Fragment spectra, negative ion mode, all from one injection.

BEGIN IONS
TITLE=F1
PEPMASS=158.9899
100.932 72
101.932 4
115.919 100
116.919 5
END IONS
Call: Reads as inorganic or metal-containing ion. The spectrum may be mixed. Observed at 932 s. Collision energy 21.5.

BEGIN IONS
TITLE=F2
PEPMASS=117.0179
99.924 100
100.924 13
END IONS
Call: Reads as inorganic or metal-containing ion. This scan alone may not settle the call. The spectrum may be mixed. Observed at 932 s. Collision energy 21.5.

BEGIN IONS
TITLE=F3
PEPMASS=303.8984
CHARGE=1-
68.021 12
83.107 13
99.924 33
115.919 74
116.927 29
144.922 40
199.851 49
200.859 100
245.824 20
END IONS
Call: Reads as inorganic or metal-containing ion. Observed at 932 s. Collision energy 21.5.

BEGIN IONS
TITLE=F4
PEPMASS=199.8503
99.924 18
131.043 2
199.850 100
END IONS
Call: Reads as inorganic or metal-containing ion. This scan alone may not settle the call. Observed at 932 s. Collision energy 21.5.

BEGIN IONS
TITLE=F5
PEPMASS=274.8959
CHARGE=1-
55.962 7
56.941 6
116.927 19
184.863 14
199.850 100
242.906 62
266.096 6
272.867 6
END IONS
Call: Reads as inorganic or metal-containing ion. Observed at 932 s. Collision energy 21.5.

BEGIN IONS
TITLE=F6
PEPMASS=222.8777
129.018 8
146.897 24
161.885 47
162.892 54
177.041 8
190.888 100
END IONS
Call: Reads as inorganic or metal-containing ion. Observed at 932 s. Collision energy 21.5.

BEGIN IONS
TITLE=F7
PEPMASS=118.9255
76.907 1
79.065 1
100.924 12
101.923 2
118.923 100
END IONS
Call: Reads as inorganic or metal-containing ion. The spectrum may be mixed. Observed at 933 s. Collision energy 21.5.

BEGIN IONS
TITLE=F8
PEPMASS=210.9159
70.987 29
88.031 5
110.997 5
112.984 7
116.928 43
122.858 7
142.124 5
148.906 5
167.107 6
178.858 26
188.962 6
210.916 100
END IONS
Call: Reads as inorganic or metal-containing ion. Observed at 934 s. Collision energy 21.5.

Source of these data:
Species: Solanum lycopersicum
Acquired on: Thermo Q Exactive Plus Orbitrap
Study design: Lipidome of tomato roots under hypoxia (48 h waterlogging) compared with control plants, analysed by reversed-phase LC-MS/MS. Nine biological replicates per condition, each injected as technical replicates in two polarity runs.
Material: roots
Method: C30 reversed phase, negative mode
Strain: Moneymaker
Treatment: control (no waterlogging)
Extract: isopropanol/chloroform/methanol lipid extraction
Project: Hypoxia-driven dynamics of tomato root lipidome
